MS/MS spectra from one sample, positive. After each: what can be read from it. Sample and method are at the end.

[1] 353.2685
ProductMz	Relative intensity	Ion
55.0547	2612	C4H7+
57.0339	2458	C3H5O+
57.0704	3164	C4H9+
67.0546	6035	C5H7+
69.0702	8745	C5H9+
71.0858	2981	C5H11+
81.0700	8882	C6H9+
83.0856	5186	C6H11+
93.0698	5122	C7H9+
95.0854	9492	C7H11+
107.0854	5552	C8H11+
109.1012	6191	C8H13+
121.1011	5312
123.1166	2722	C9H15+
135.1166	4941	C10H15+
153.1272	10000	C10H17O+
169.1588	3425	C11H21O+
183.1378	6577	C11H19O2+
251.2370	3918	C17H31O+
261.2207	3020	C18H29O+ (C3H8O3 lost)
279.2315	4795	C18H31O2+ (C3H6O2 lost)
353.2689	6968	C21H37O4+ (precursor)
Call: A weak lead: MG 18:2;O, C21H38O5, [M+H-H2O]+. Confidence 0.53. Observed at 389 s.

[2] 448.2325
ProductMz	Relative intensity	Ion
105.0335	3926	C7H5O+
149.0596	5601	C9H9O2+
163.0753	10000	C10H11O2+
164.0786	220
Call: Likely formula C24H30O7 ([M+NH4]+, ion C24H34NO7+). Likely class: Benzene and substituted derivatives. Confidence 0.80. Observed at 389 s.

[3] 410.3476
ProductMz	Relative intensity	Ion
57.0703	4856	C4H9+
71.0857	3301	C5H11+
83.0857	371
85.1012	3967	C6H13+
89.0597	10000
93.0697	354
95.0854	692	C7H11+
97.1011	743	C7H13+
99.1169	585	C7H15+
117.0910	328
125.0959	345
133.0857	5952
135.1169	371
151.0961	580	C6H15O4+
163.1117	537	C11H15O+
164.1146	344
177.1118	1102
195.1225	388
227.1273	440
228.1309	600
239.1487	2476	C10H23O6+
393.3203	2249	C21H45O6+ (NH3 lost)
Call: Tentatively 2-[2-[2-[2-(2-undecoxyethoxy)ethoxy]ethoxy]ethoxy]ethanol, CCCCCCCCCCCOCCOCCOCCOCCOCCO or a related isomer (C21H44O6, [M+NH4]+). Likely class: Organooxygen compounds. Confidence 0.56. Observed at 389 s.
Chance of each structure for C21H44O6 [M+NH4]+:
  2-[2-[2-[2-(2-undecoxyethoxy)ethoxy]ethoxy]ethoxy]ethanol, CCCCCCCCCCCOCCOCCOCCOCCOCCO: 56%
  CC(C)CCCCCCCCOCCOCCOCCOCCOCCO: 6%
  CCCCCCCC(C)CCOCCOCCOCCOCCOCCO: 5%
  CCC(C)CCCCCCCOCCOCCOCCOCCOCCO: 5%
  something else: 28%

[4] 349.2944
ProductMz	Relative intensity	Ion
57.0703	5566	C4H9+
69.0701	206
71.0858	4617	C5H11+
73.0651	253
81.0699	273
83.0857	537	C6H11+
85.1013	4316	C6H13+
89.0597	10000
95.0856	321
97.1013	643	C7H13+
99.1168	536	C7H15+
107.0704	743	C4H11O3+
107.0853	233
133.0858	3960
151.0962	645	C6H15O4+
177.1120	660
195.1224	2803	C8H19O5+
349.2973	315	C19H41O5+ (precursor)
Call: Likely 2-[2-[2-(2-undecoxyethoxy)ethoxy]ethoxy]ethanol, CCCCCCCCCCCOCCOCCOCCOCCO or a close isomer (C19H40O5, [M+H]+). Likely class: Organooxygen compounds. Confidence 0.72. Observed at 390 s.
Chance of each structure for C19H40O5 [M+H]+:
  2-[2-[2-(2-undecoxyethoxy)ethoxy]ethoxy]ethanol, CCCCCCCCCCCOCCOCCOCCOCCO: 72%
  something else: 28%

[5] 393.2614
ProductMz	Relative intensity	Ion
57.0703	4521	C4H9+
67.0545	489	C5H7+
69.0701	563	C5H9+
71.0858	3962	C5H11+
79.0541	427	C6H7+
81.0700	685	C6H9+
83.0855	629	C6H11+
85.1012	3506	C6H13+
89.0597	10000
93.0701	469	C7H9+
95.0853	862	C7H11+
97.0647	448	C6H9O+
97.1011	730	C7H13+
99.0806	561	C6H11O+
107.0704	420	C4H11O3+
107.0854	572	C8H11+
109.1010	553	C8H13+
121.1008	424
133.0858	5029
177.1124	743
239.1490	1106
393.2613	7061	C21H38NaO5+ (precursor)
Call: Likely formula C21H38O5 ([M+Na]+, ion C21H38NaO5+). Confidence 0.75. Observed at 391 s.

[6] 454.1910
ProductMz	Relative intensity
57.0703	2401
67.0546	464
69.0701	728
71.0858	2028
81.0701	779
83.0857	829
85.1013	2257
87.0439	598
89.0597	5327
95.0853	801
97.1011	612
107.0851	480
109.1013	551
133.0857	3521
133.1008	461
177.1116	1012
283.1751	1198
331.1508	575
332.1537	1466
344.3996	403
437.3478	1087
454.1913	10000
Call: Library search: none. Ranked ion formulas (unconfirmed): C18H32NO12+ (score 0.81, explains 86%). If C18H32NO12+: assigned ions: 283.1751 C12H27O7+, 177.1116 C8H17O4+, 133.1008 C10H13+, 133.0857 C6H13O3+, 109.1013 C8H13+, 107.0851 C8H11+, 97.1011 C7H13+, 95.0853 C7H11+, 89.0597 C4H9O2+, 87.0439 C4H7O2+, 85.1013 C6H13+, 83.0857 C6H11+, 81.0701 C6H9+, 71.0858 C5H11+, 69.0701 C5H9+, 67.0546 C5H7+, 57.0703 C4H9+. Observed at 393 s.

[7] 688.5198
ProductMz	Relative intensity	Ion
57.0703	4312	C4H9+
69.0701	365
71.0858	3418	C5H11+
73.0649	709	C4H9O+
83.0855	356
85.1012	3203	C6H13+
87.0440	1174	C4H7O2+
89.0597	10000	C4H9O2+
97.1011	659	C7H13+
99.1167	620	C7H15+
107.0702	266
111.1169	606	C8H15+
113.1323	311
117.0909	992	C6H13O2+
131.0698	362
133.0858	6050	C6H13O3+
161.1169	204
177.1119	1732	C8H17O4+
221.1379	281
301.2745	267
Call: Tentatively CCCCCCCCCCCCOCCOCCOCCOCCOCCOCCOCCOCCOCCOCCOCCO or a related isomer (C34H70O12, [M+NH4]+). Confidence 0.57. Observed at 394 s.
Chance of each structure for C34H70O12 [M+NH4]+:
  CCCCCCCCCCCCOCCOCCOCCOCCOCCOCCOCCOCCOCCOCCOCCO: 57%
  something else: 43%

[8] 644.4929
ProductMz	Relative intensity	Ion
57.0703	4451	C4H9+
69.0701	423	C5H9+
71.0858	3752	C5H11+
73.0650	631	C4H9O+
83.0856	390
85.1012	3286	C6H13+
87.0441	747	C4H7O2+
89.0597	10000	C4H9O2+
97.1011	559	C7H13+
99.1167	714	C7H15+
107.0704	238
111.1168	616	C8H15+
113.1325	236
117.0909	701	C6H13O2+
131.0699	264
133.0858	6299	C6H13O3+
161.1167	212
177.1120	1737	C8H17O4+
221.1381	243
301.2738	308
Call: Tentatively CCCCCCCCCCCCOCCOCCOCCOCCOCCOCCOCCOCCOCCOCCO or a related isomer (C32H66O11, [M+NH4]+). Confidence 0.54. Observed at 396 s.
Chance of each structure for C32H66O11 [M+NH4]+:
  CCCCCCCCCCCCOCCOCCOCCOCCOCCOCCOCCOCCOCCOCCO: 54%
  something else: 46%

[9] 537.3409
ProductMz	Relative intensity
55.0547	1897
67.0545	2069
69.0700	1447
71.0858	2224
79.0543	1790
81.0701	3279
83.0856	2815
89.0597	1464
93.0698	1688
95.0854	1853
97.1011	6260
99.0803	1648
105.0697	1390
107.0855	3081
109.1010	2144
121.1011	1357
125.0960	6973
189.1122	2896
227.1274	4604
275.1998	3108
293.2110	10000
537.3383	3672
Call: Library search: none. Ranked ion formulas (unconfirmed): C30H49O8+ (score 0.49, explains 100%). Low-mass fragments fit 125.0960 C8H13O+, 109.1010 C8H13+, 107.0855 C8H11+, 105.0697 C8H9+, 99.0803 C6H11O+, 97.1011 C7H13+, 95.0854 C7H11+, 93.0698 C7H9+, 89.0597 C4H9O2+, 83.0856 C6H11+, 81.0701 C6H9+, 79.0543 C6H7+, 71.0858 C5H11+, 69.0700 C5H9+, 67.0545 C5H7+, 55.0547 C4H7+. Observed at 397 s.

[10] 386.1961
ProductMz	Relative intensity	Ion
63.0582	1518
105.0331	4254	C7H5O+
163.0753	10000	C10H11O2+
164.0600	1717
187.1145	1755
281.0636	1842
Call: Tentative composition C22H28NO5+. Confidence 0.74. Observed at 398 s.

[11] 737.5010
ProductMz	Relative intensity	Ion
57.0339	466	C3H5O+
59.0494	377
99.0803	511	C6H11O+
105.0335	9512	C7H5O+
125.0964	427	C8H13O+
156.1843	398
163.0751	5479	C10H11O2+
193.1800	401
246.0123	400
737.5019	10000	C36H74NaO13+ (precursor)
Call: Likely formula C36H74O13 ([M+Na]+, ion C36H74NaO13+). Likely class: Organooxygen compounds. This ion alone may not settle the call. Confidence 0.80. Observed at 398 s.

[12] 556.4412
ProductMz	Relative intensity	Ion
57.0703	4409	C4H9+
69.0702	342
71.0858	3760	C5H11+
73.0650	402	C4H9O+
83.0856	365
85.1012	3394	C6H13+
87.0440	460	C4H7O2+
89.0597	10000	C4H9O2+
97.1011	577	C7H13+
99.1167	867	C7H15+
107.0701	220
111.1168	511	C8H15+
113.1323	353
117.0909	529	C6H13O2+
131.0703	209
133.0858	6265	C6H13O3+
177.1119	1885	C8H17O4+
221.1382	341
257.2469	222
301.2736	307
371.2268	605	C16H35O9+
539.4148	511	C28H59O9+ (NH3 lost)
Call: Likely Octaethylene glycol monododecyl ether, CCCCCCCCCCCCOCCOCCOCCOCCOCCOCCOCCOCCO or a close isomer (C28H58O9, [M+NH4]+). Likely class: Organooxygen compounds. Confidence 0.74. Observed at 399 s.
Chance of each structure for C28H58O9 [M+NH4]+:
  Octaethylene glycol monododecyl ether, CCCCCCCCCCCCOCCOCCOCCOCCOCCOCCOCCOCCO: 74%
  something else: 26%

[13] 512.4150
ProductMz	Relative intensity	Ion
57.0703	5293	C4H9+
69.0701	431	C5H9+
71.0858	4250	C5H11+
73.0650	342
83.0855	336
85.1012	3552	C6H13+
87.0440	270
89.0597	10000	C4H9O2+
97.1011	583	C7H13+
99.1167	728	C7H15+
111.1167	488	C8H15+
113.1326	265
117.0908	415	C6H13O2+
133.0858	5928	C6H13O3+
177.1119	1654	C8H17O4+
221.1380	261
283.1746	209
301.2738	296
327.2010	1039	C14H31O8+
495.3883	768	C26H55O8+ (NH3 lost)
Call: Tentatively Dodecylheptaglycol, CCCCCCCCCCCCOCCOCCOCCOCCOCCOCCOCCO or a related isomer (C26H54O8, [M+NH4]+). Likely class: Organooxygen compounds. Confidence 0.54. Observed at 399 s.
Chance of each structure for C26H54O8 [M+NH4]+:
  Dodecylheptaglycol, CCCCCCCCCCCCOCCOCCOCCOCCOCCOCCOCCO: 54%
  something else: 46%

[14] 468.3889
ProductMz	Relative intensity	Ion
57.0703	5728	C4H9+
69.0702	468	C5H9+
71.0858	4392	C5H11+
73.0650	254
83.0856	437	C6H11+
85.1012	3750	C6H13+
87.0441	278
89.0597	10000
97.1012	614	C7H13+
99.1168	786	C7H15+
107.0702	230
111.1168	540	C8H15+
113.1323	286
117.0909	270
133.0858	5801
177.1120	1761
195.1226	291
239.1485	272
257.2475	241
283.1749	2092	C12H27O7+
301.2728	235
451.3623	1849	C24H51O7+ (NH3 lost)
Call: Tentatively Hexaethylene glycol monododecyl ether, CCCCCCCCCCCCOCCOCCOCCOCCOCCOCCO or a related isomer (C24H50O7, [M+NH4]+). Confidence 0.57. Observed at 399 s.
Chance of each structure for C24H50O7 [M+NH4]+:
  Hexaethylene glycol monododecyl ether, CCCCCCCCCCCCOCCOCCOCCOCCOCCOCCO: 57%
  something else: 43%

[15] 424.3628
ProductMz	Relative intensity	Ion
57.0703	6519	C4H9+
69.0701	445	C5H9+
71.0858	5811	C5H11+
73.0650	231
83.0857	350
85.1012	4944	C6H13+
89.0597	10000
97.1013	510	C7H13+
99.1168	992	C7H15+
107.0702	326
111.1169	365
113.1325	338
133.0858	6714
151.0964	510	C6H15O4+
177.1120	1499
195.1222	398
239.1488	3750	C10H23O6+
407.3365	2617	C22H47O6+ (NH3 lost)
Call: Tentatively Laureth-5, CCCCCCCCCCCCOCCOCCOCCOCCOCCO or a related isomer (C22H46O6, [M+NH4]+). Likely class: Organooxygen compounds. Confidence 0.69. Observed at 401 s.
Chance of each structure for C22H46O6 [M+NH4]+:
  Laureth-5, CCCCCCCCCCCCOCCOCCOCCOCCOCCO: 69%
  CCCCCC(C)CCCCCOCCOCCOCCOCCOCCO: 7%
  CCCCCCCCC(C)CCOCCOCCOCCOCCOCCO: 6%
  CCCCCCC(C)CCCCOCCOCCOCCOCCOCCO: 3%
  something else: 15%

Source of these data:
Source given for the study: environmental samples
MS platform: Q Exactive
Sample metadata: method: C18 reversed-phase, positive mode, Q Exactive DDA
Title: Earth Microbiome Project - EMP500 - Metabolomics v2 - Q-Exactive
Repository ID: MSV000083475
